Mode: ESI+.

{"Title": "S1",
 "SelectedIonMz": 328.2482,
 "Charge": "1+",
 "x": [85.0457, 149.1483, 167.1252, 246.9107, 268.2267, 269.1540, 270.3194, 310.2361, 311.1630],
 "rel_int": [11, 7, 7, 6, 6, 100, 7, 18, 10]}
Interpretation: Tentative composition C18H34NO4+. Much of the strong signal is not assigned to this ion. RT = 3.4 min

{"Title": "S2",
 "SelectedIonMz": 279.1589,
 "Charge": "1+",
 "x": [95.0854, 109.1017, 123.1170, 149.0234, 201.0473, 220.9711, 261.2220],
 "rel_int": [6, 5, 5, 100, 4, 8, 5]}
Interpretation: C16H23O4+; most likely C16H22O4 as [M+H]+. No structure assigned. Class: Benzene and substituted derivatives. Confidence 0.94. RT = 3.5 min.
Fragment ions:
  95.0854: C7H11+ (loss of C9H12O4)
  109.1017: C8H13+ (loss of C8H10O4)
  123.1170: C9H15+ (loss of C7H8O4)
  149.0234: C8H5O3+ (loss of C8H18O)
Ranked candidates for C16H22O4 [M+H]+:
  Dibutyl phthalate, CCCCOC(=O)c1ccccc1C(=O)OCCCC (30%)
  Diisobutyl phthalate, CC(C)COC(=O)c1ccccc1C(=O)OCC(C)C (11%)
  MEHP, CCCCC(CC)COC(=O)c1ccccc1C(=O)O (8%)
  Octyl hydrogen phthalate, CCCCCCCCOC(=O)c1ccccc1C(=O)O (5%)
  something else (46%)

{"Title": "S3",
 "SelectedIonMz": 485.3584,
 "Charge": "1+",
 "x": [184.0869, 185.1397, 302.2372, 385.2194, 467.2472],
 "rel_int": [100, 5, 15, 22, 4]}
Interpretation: Tentative composition C26H49N2O6+. This scan alone may not settle the call. RT = 3.5 min

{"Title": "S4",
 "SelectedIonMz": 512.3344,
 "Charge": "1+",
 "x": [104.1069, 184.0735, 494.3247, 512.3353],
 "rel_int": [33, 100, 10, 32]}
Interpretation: Tentatively the lipid LPC 16:0;O (C24H50NO8P, [M+H]+). Confidence 0.99. RT = 3.6 min.
Fragment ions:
  104.1069: C5H14NO+
  184.0735: C5H15NO4P+
  494.3247: C24H49NO7P+ (loss of H2O)
  512.3353: C24H51NO8P+ precursor

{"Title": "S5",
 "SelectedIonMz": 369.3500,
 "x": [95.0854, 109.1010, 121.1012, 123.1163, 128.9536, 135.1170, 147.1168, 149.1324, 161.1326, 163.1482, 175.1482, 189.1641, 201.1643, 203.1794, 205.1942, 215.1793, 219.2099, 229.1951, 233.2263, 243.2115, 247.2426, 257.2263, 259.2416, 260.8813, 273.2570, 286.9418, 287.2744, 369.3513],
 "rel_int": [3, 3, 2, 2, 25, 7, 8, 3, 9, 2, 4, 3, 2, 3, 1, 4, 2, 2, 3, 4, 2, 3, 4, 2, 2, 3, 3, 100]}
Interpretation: Tentatively Cholesterol, CC(C)CCCC(C)C1CCC2C3CC=C4CC(O)CCC4(C)C3CCC12C (C27H46O, [M+H-H2O]+). Class: Steroids and steroid derivatives. Confidence 0.59. RT = 3.6 min.
Fragment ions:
  95.0854: C7H11+
  109.1010: C8H13+
  121.1012: C9H13+
  123.1163: C9H15+
  135.1170: C10H15+
  147.1168: C11H15+
  149.1324: C11H17+
  161.1326: C12H17+
  163.1482: C12H19+
  175.1482: C13H19+ (loss of C14H26)
  189.1641: C14H21+ (loss of C13H24)
  201.1643: C15H21+ (loss of C12H24)
  203.1794: C15H23+ (loss of C12H22)
  205.1942: C15H25+ (loss of C12H20)
  215.1793: C16H23+ (loss of C11H22)
  219.2099: C16H27+ (loss of C11H18)
  229.1951: C17H25+ (loss of C10H20)
  233.2263: C17H29+ (loss of C10H16)
  243.2115: C18H27+ (loss of C9H18)
  247.2426: C18H31+ (loss of C9H14)
  257.2263: C19H29+ (loss of C8H16)
  259.2416: C19H31+ (loss of C8H14)
  273.2570: C20H33+ (loss of C7H12)
  287.2744: C21H35+ (loss of C6H10)
  369.3513: C27H45+ precursor
Ranked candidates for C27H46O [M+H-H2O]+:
  Cholesterol, CC(C)CCCC(C)C1CCC2C3CC=C4CC(O)CCC4(C)C3CCC12C (59%)
  something else (41%)

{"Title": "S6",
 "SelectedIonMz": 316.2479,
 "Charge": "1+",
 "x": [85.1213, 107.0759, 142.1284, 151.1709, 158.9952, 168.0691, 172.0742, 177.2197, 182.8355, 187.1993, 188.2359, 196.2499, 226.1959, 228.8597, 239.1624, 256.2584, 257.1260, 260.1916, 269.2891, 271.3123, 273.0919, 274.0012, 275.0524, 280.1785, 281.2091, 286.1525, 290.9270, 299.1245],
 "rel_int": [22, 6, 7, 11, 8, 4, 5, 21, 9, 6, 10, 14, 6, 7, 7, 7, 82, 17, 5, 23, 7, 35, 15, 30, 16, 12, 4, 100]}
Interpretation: Composition C17H34NO4+; not identified further. This scan alone may not settle the call. Much of the strong signal is not assigned to this ion. RT = 3.7 min

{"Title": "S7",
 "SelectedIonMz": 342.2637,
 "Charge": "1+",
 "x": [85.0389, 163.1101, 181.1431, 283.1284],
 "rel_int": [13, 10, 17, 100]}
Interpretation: Tentative composition C19H36NO4+. This scan alone may not settle the call. Much of the strong signal is not assigned to this ion. RT = 3.8 min

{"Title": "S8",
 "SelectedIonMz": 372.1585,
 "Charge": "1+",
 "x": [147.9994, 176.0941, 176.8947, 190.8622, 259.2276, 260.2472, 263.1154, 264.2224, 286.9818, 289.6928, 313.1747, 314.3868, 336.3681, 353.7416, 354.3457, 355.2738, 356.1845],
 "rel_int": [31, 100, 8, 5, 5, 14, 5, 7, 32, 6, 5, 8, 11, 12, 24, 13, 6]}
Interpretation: Composition C19H23ClN5O+; not identified further. This scan alone may not settle the call. RT = 3.9 min

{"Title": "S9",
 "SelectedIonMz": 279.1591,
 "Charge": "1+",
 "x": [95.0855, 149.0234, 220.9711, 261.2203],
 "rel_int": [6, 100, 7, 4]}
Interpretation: Tentatively Dibutyl phthalate, CCCCOC(=O)c1ccccc1C(=O)OCCCC or a related isomer (C16H22O4, [M+H]+). Confidence 0.51. RT = 3.9 min.
Fragment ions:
  95.0855: C7H11+ (loss of C9H12O4)
  149.0234: C8H5O3+ (loss of C8H18O)
Ranked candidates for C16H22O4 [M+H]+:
  Dibutyl phthalate, CCCCOC(=O)c1ccccc1C(=O)OCCCC (51%)
  Diisobutyl phthalate, CC(C)COC(=O)c1ccccc1C(=O)OCC(C)C (7%)
  MEHP, CCCCC(CC)COC(=O)c1ccccc1C(=O)O (5%)
  something else (37%)

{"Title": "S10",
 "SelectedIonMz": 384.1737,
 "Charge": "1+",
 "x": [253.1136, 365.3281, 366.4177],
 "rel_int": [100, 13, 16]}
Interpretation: Likely Quetiapine, OCCOCCN1CCN(C2=Nc3ccccc3Sc3ccccc32)CC1 (C21H25N3O2S, [M+H]+). Class: Benzothiazepines. This scan alone may not settle the call. Confidence 0.86. RT = 4.0 min.
Fragment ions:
  253.1136: C13H19NO2S+•
Ranked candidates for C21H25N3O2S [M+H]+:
  Quetiapine, OCCOCCN1CCN(C2=Nc3ccccc3Sc3ccccc32)CC1 (86%)
  something else (14%)

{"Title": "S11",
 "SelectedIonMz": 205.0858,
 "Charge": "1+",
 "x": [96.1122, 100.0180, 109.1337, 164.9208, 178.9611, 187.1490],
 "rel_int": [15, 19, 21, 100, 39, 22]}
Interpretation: Likely inorganic or metal-containing ion. This scan alone may not settle the call. Confidence 0.78. RT = 4.0 min

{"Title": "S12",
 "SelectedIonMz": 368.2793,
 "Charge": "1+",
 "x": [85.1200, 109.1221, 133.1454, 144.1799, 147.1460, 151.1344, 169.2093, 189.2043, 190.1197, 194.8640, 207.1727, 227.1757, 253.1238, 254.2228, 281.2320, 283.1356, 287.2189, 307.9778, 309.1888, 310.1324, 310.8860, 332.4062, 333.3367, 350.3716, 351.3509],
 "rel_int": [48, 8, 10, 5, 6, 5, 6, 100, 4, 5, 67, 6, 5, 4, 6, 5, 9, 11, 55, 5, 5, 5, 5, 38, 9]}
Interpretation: Tentative composition C21H38NO4+. This scan alone may not settle the call. Much of the strong signal is not assigned to this ion. RT = 4.1 min

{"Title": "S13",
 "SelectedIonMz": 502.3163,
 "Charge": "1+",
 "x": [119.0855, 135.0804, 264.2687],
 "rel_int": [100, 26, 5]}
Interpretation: Ranked ion formulas (unconfirmed): C29H44NO6+, score 0.81. Under C29H44NO6+: peaks explained: 264.2687 C18H34N+, 135.0804 C9H11O+, 119.0855 C9H11+. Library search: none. RT = 4.1 min

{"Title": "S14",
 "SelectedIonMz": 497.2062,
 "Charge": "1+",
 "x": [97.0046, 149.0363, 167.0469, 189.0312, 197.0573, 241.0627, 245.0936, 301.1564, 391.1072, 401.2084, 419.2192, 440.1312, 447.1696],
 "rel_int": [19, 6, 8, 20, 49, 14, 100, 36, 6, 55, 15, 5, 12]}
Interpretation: Tentative composition C21H39O9P2+. Confidence 0.51. RT = 4.3 min.
Fragment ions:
  97.0046: CH6O3P+
  149.0363: C5H10O3P+
  167.0469: C5H12O4P+
  189.0312: C7H10O4P+
  197.0573: C6H14O5P+
  241.0627: C11H14O4P+
  245.0936: C11H18O4P+
  301.1564: C15H26O4P+ (loss of C6H13O5P)
  401.2084: C20H34O6P+ (loss of CH5O3P)
  447.1696: C20H33O7P2+ (loss of CH6O2)

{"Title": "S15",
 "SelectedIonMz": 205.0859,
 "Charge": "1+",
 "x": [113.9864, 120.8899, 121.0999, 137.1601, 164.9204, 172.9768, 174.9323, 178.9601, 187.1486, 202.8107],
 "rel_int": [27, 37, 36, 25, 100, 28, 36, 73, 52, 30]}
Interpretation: Tentative composition C12H13O3+. This scan alone may not settle the call. RT = 4.3 min

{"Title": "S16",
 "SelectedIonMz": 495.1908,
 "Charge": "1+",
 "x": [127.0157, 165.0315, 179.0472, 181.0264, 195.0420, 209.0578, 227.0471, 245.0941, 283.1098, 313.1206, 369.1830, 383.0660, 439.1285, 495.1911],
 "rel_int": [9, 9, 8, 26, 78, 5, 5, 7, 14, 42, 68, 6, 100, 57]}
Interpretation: Neutral losses: C4H8 to 439.1285. Ranked ion formulas (unconfirmed): C21H37O9P2+, score 0.51. Top candidate: [M+H]+ of C21H36O9P2. Under C21H37O9P2+: main product ions: 439.1285 C17H29O9P2+, 383.0660 C13H21O9P2+, 369.1830 C19H30O5P+, 313.1206 C15H22O5P+, 283.1098 C14H20O4P+, 245.0941 C11H18O4P+, 227.0471 C10H12O4P+, 209.0578 C7H14O5P+, 195.0420 C6H12O5P+, 181.0264 C5H10O5P+, 179.0472 C6H12O4P+, 165.0315 C5H10O4P+, 127.0157 C2H8O4P+. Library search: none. RT = 4.4 min

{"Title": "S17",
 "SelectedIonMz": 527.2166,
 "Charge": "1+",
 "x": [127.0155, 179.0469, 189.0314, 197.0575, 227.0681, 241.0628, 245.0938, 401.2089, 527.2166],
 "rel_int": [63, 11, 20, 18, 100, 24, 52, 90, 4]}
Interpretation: C22H41O10P2+; most likely C22H40O10P2 as [M+H]+. No structure assigned. Confidence 0.81. RT = 4.5 min.
Fragment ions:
  127.0155: C2H8O4P+
  179.0469: C6H12O4P+
  189.0314: C7H10O4P+
  197.0575: C6H14O5P+
  227.0681: C7H16O6P+
  241.0628: C11H14O4P+
  245.0938: C11H18O4P+
  401.2089: C20H34O6P+ (loss of C2H7O4P)
  527.2166: C22H41O10P2+ precursor
Ranked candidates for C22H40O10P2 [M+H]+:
  COP(=O)(OC)OCC(CO)(CO)COP(=O)(OC)Oc1ccc(C(C)(C)C)cc1C(C)(C)C (in silico) (14%)
  something else (86%)

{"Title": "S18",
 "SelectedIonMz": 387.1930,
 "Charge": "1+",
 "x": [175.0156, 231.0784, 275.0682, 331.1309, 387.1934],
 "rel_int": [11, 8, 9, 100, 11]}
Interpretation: Neutral losses: C4H8 to 331.1309. Ranked ion formulas (unconfirmed): C19H32O6P+, score 0.34. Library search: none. RT = 4.5 min

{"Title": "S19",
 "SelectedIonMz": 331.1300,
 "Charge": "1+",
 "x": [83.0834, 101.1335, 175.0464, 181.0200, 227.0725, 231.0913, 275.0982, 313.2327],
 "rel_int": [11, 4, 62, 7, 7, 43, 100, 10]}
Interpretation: Tentative composition C18H15N6O+. Possibly formed in the source. Much of the strong signal is not assigned to this ion. RT = 4.7 min

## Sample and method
Mass spectrometer: LTQ Velos ETD
This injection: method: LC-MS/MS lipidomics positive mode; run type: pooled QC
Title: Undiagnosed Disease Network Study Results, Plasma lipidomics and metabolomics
